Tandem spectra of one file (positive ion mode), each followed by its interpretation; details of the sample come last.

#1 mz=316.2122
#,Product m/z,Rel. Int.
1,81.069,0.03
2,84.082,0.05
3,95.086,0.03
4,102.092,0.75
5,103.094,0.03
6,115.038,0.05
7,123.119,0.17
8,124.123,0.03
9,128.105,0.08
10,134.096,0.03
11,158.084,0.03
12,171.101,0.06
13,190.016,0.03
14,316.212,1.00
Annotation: C16H30NO5+; most likely C16H29NO5 as [M+H]+. No structure assigned. This scan alone may not settle the call. (p = 0.74). RT = 2.5 min.
Peak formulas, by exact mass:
316.212 precursor
102.092 C5H12NO+
Candidates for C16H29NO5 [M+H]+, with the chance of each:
COC(=O)CCC(=O)OCCN1C(C)(C)CC(O)CC1(C)C (0.11)
other (0.89)

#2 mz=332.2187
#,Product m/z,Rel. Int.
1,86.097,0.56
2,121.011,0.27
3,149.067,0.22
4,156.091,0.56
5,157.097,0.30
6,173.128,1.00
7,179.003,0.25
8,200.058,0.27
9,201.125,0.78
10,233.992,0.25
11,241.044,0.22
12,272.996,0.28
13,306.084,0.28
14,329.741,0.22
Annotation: Composition C15H30N3O5+; not identified further. This scan alone may not settle the call. RT = 3.1 min

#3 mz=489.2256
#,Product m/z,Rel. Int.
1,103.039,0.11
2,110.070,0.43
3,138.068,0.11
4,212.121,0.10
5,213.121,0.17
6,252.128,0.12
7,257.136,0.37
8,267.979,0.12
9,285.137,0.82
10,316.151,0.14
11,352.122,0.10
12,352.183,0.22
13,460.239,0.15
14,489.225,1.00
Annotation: Composition C26H29N6O4+; not identified further. This scan alone may not settle the call. RT = 3.0 min

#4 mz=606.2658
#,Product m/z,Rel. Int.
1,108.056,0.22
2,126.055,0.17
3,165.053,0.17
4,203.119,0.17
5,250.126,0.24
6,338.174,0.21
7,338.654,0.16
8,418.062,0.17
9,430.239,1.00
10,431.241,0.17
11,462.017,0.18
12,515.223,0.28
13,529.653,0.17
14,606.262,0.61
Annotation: By mass alone: 126.055 C6H8NO2+, 108.056 C5H6N3+. RT = 2.7 min

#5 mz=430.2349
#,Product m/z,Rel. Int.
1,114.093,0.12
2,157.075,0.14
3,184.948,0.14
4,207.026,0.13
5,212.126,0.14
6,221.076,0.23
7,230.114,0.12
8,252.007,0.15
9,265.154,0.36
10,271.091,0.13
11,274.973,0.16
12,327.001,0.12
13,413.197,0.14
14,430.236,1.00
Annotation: Best ion formula, uncertain: C23H32N3O5+. This scan alone may not settle the call. RT = 3.0 min

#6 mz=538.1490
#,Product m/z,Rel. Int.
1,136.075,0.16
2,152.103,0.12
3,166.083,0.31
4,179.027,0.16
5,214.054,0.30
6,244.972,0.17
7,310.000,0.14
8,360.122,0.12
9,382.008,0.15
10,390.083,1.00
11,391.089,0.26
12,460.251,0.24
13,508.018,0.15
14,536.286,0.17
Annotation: Tentatively COc1ccc2nc(S(=O)Cc3ncc(COC4OC(C(=O)O)C(O)C(O)C4O)c(OC)c3C)[nH]c2c1 or a related isomer (C23H27N3O10S, [M+H]+). This scan alone may not settle the call. (p = 0.69). RT = 3.0 min.
Peak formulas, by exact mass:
390.083 C18H16NO9+
360.122 C14H22N3O6S+
244.972 C3H5N2O9S+
214.054 C9H12NO3S+
152.103 C4H14N3O3+
136.075 C8H10NO+
Candidates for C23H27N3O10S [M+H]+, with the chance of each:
COc1ccc2nc(S(=O)Cc3ncc(COC4OC(C(=O)O)C(O)C(O)C4O)c(OC)c3C)[nH]c2c1 (0.37)
other (0.63)

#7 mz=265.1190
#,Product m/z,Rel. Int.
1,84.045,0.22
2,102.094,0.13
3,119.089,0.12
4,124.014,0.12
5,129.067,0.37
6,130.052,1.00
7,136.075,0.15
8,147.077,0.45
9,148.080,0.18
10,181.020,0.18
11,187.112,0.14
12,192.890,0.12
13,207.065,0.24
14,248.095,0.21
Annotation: Tentatively Phenylacetylglutamine, NC(=O)CCC(NC(=O)Cc1ccccc1)C(=O)O (C13H16N2O4, [M+H]+). RT = 2.5 min

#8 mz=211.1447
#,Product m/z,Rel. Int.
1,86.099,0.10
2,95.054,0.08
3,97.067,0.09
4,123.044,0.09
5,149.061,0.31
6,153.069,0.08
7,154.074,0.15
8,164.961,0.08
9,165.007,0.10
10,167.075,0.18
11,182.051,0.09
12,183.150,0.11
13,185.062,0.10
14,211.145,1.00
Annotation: Composition C11H19N2O2+; not identified further. This scan alone may not settle the call. RT = 2.9 min

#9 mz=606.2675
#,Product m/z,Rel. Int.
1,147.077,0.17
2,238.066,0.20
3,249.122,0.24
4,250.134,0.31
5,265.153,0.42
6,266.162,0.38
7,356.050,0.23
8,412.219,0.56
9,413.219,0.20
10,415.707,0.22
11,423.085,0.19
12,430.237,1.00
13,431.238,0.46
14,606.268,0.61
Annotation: By mass alone: 147.077 C5H11N2O3+. RT = 2.8 min

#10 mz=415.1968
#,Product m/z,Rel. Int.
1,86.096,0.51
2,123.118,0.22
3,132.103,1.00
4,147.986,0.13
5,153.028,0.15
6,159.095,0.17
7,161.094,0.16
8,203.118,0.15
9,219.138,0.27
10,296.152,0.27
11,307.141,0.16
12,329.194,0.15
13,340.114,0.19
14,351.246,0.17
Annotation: By mass alone: 132.103 C6H14NO2+, 86.096 C5H12N+. RT = 2.8 min

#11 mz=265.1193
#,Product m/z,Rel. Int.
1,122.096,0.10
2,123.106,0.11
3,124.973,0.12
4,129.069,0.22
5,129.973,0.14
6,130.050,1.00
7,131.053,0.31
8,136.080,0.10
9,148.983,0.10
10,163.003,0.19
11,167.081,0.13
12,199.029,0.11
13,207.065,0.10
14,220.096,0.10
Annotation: Tentatively Phenylacetylglutamine, NC(=O)CCC(NC(=O)Cc1ccccc1)C(=O)O (C13H16N2O4, [M+H]+). Likely class: Carboxylic acids and derivatives. (p = 0.56). RT = 2.6 min.
Peak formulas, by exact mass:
220.096 C12H14NO3+ (CH3NO lost)
207.065 C11H11O4+ (C2H6N2 lost)
130.050 C5H8NO3+
122.096 C8H12N+
Candidates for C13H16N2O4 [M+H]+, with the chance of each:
Phenylacetylglutamine, NC(=O)CCC(NC(=O)Cc1ccccc1)C(=O)O (0.56)
other (0.44)

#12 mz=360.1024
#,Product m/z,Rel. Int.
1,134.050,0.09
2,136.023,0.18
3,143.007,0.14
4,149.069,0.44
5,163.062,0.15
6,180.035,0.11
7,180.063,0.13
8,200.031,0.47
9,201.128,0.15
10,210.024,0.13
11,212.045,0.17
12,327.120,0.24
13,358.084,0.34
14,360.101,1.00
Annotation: Composition C17H18N3O4S+; not identified further. This scan alone may not settle the call. RT = 3.0 min

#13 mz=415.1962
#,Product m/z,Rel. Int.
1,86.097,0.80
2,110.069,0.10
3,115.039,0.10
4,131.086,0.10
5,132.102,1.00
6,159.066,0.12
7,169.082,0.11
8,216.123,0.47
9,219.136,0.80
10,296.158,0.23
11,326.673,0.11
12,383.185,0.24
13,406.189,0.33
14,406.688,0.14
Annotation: By mass alone: 159.066 C7H11O4+, 132.102 C6H14NO2+, 131.086 C10H11+, 115.039 C5H7O3+, 86.097 C5H12N+. RT = 2.9 min

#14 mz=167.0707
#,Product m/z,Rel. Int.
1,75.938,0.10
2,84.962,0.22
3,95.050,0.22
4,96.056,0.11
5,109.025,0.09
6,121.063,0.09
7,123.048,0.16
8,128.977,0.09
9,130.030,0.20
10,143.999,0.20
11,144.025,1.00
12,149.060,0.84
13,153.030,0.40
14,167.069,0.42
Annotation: Composition C9H11O3+; not identified further. This scan alone may not settle the call. Much of the strong signal is not assigned to this ion. RT = 2.9 min

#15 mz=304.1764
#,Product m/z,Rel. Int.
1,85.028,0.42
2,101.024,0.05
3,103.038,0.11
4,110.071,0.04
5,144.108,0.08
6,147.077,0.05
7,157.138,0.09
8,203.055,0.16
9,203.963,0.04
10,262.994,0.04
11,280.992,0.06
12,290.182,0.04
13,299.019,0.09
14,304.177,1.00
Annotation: Composition C14H26NO6+; not identified further. This scan alone may not settle the call. (p = 0.93). RT = 2.6 min.
Peak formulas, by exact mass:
304.177 precursor
203.055 C8H11O6+
101.024 C4H5O3+
85.028 C4H5O2+

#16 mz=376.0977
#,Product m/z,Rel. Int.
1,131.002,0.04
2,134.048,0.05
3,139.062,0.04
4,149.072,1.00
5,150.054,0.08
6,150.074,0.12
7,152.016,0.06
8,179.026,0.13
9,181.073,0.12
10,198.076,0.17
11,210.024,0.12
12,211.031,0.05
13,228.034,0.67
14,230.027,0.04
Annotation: Tentatively COc1ccc2nc(S(=O)Cc3ncc(C(=O)O)c(OC)c3C)[nH]c2c1 (C17H17N3O5S, [M+H]+). (p = 0.53). RT = 3.0 min.
Peak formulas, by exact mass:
230.027 C12H8NO2S+
198.076 C9H12NO4+
181.073 C9H11NO3+•
152.016 C7H6NOS+
149.072 C8H9N2O+
Candidates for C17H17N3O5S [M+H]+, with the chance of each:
COc1ccc2nc(S(=O)Cc3ncc(C(=O)O)c(OC)c3C)[nH]c2c1 (0.53)
other (0.47)

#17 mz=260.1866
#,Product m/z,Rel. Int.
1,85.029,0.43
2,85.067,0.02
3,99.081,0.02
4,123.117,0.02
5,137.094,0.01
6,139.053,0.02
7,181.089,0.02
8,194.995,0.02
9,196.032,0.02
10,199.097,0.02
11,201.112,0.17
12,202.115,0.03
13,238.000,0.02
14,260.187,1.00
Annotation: Best ion formula, uncertain: C13H26NO4+. (p = 0.89). RT = 3.0 min.
Peak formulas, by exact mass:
260.187 precursor
201.112 C10H17O4+ (C3H9N lost)
123.117 C9H15+
85.029 C4H5O2+

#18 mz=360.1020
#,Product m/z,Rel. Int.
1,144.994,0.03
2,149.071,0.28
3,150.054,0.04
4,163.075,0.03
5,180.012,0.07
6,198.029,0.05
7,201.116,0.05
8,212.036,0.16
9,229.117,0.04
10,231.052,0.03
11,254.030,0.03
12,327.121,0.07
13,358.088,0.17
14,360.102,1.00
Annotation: Tentatively Omeprazole sulfide 5-carboxylic acid, COc1ccc2nc(SCc3ncc(C(=O)O)c(OC)c3C)[nH]c2c1 or a related isomer (C17H17N3O4S, [M+H]+). RT = 3.1 min

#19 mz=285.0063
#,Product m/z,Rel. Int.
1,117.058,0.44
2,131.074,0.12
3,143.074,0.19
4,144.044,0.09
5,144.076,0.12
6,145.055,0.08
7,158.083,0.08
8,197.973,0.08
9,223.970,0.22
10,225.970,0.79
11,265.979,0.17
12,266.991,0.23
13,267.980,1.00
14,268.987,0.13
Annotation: Neutral losses: NH3 to 267.980. RT = 3.0 min

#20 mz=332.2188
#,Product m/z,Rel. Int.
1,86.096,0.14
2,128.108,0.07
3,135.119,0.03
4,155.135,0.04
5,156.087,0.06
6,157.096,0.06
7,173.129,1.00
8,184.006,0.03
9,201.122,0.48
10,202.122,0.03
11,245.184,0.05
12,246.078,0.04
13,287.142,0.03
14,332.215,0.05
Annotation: Tentatively Ser-Ile-Leu, CCC(C)C(NC(=O)C(N)CO)C(=O)NC(CC(C)C)C(=O)O or a related isomer (C15H29N3O5, [M+H]+). This scan alone may not settle the call. (p = 0.50). RT = 3.0 min.
Peak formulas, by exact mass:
332.215 precursor
173.129 C8H17N2O2+
128.108 C7H14NO+
86.096 C5H12N+
Candidates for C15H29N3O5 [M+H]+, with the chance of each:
Ser-Ile-Ile, CCC(C)C(NC(=O)C(NC(=O)C(N)CO)C(C)CC)C(=O)O (0.14)
Ser-Ile-Leu, CCC(C)C(NC(=O)C(N)CO)C(=O)NC(CC(C)C)C(=O)O (0.09)
Ser-Leu-Leu, CC(C)CC(NC(=O)C(CC(C)C)NC(=O)C(N)CO)C(=O)O (0.04)
Ser-Leu-Ile, CCC(C)C(NC(=O)C(CC(C)C)NC(=O)C(N)CO)C(=O)O (0.03)
other (0.70)

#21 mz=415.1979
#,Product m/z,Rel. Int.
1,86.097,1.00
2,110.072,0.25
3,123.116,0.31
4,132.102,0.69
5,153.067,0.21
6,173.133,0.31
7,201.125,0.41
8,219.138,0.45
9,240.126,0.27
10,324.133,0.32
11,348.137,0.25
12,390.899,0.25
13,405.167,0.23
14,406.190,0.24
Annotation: Best ion formula, uncertain: C21H27N4O5+. RT = 2.8 min

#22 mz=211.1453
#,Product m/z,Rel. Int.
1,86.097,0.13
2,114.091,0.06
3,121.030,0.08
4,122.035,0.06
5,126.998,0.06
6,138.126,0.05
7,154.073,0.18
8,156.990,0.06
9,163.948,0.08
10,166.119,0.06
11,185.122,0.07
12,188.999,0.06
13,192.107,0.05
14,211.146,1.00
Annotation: By mass alone: 114.091 C6H12NO+, 86.097 C5H12N+. RT = 2.8 min

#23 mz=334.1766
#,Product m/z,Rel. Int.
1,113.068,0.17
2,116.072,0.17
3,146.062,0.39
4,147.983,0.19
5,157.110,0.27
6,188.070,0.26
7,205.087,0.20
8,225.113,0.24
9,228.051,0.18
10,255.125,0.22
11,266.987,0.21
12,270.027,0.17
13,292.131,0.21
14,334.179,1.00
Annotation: No annotation. RT = 2.5 min

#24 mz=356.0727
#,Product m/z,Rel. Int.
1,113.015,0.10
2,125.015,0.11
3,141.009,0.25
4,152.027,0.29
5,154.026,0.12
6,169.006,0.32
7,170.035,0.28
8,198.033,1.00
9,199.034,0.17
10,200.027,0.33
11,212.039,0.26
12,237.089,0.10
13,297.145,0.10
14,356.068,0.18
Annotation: Best ion formula, uncertain: C16H19ClNO4S+. (p = 0.69). RT = 3.0 min.
Peak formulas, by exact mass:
356.068 precursor
212.039 C14H9Cl+•
198.033 C9H9ClNO2+
169.006 C8H6ClO2+
154.026 C4H9ClNO3+
125.015 C7H6Cl+
113.015 C6H6Cl+
Candidates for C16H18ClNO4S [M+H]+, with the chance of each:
CSC1CCN(C(C(=O)O)c2ccccc2Cl)CC1=CC(=O)O (in silico) (0.11)
COC(=O)C(c1ccccc1Cl)N1CCC(S)C(=CC(=O)O)C1 (0.04)
other (0.85)

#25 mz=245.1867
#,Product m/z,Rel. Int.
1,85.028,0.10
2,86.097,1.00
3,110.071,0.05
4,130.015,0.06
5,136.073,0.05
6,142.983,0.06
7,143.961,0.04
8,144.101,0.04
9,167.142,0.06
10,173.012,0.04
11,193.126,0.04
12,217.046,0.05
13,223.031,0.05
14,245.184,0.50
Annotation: By mass alone: 86.097 C5H12N+. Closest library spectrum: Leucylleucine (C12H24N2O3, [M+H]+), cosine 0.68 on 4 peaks; too weak to name it. RT = 2.6 min

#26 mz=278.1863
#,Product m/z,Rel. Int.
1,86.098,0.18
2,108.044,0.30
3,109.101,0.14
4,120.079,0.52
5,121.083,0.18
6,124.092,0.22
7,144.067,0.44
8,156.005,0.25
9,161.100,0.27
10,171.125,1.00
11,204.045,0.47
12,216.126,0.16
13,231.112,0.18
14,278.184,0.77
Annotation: By mass alone: 109.101 C8H13+, 108.044 C6H6NO+. RT = 2.9 min

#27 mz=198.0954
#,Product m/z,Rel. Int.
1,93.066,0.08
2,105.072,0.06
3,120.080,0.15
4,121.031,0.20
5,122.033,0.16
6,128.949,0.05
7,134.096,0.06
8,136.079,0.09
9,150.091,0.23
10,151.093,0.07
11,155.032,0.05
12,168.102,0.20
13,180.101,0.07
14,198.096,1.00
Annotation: Neutral losses: CH4S to 150.091. By mass alone: 150.091 C9H12NO+. RT = 2.8 min

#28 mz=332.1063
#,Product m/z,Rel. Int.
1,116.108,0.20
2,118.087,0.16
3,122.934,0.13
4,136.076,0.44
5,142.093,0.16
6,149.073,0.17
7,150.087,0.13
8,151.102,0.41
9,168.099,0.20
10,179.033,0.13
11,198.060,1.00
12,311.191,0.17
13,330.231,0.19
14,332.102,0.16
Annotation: Best ion formula, uncertain: C16H18N3O3S+. RT = 2.8 min

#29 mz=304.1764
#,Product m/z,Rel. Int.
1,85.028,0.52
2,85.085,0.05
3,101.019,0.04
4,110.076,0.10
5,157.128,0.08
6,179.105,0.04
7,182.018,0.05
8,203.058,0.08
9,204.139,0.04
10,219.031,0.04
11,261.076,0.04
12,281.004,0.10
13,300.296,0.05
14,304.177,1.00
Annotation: Composition C14H26NO6+; not identified further. This scan alone may not settle the call. (p = 0.91). RT = 2.6 min.
Peak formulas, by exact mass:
304.177 precursor
204.139 C13H18NO+
85.028 C4H5O2+

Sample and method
Species: Homo sapiens
Acquired on: maXis 4G
Preparation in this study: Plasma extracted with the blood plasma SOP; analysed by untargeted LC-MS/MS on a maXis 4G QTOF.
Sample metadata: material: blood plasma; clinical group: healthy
Data set: Nobel twin study blood plasma
Keywords: blood, serum, twins, NAFLD, Cirrhosis
MassIVE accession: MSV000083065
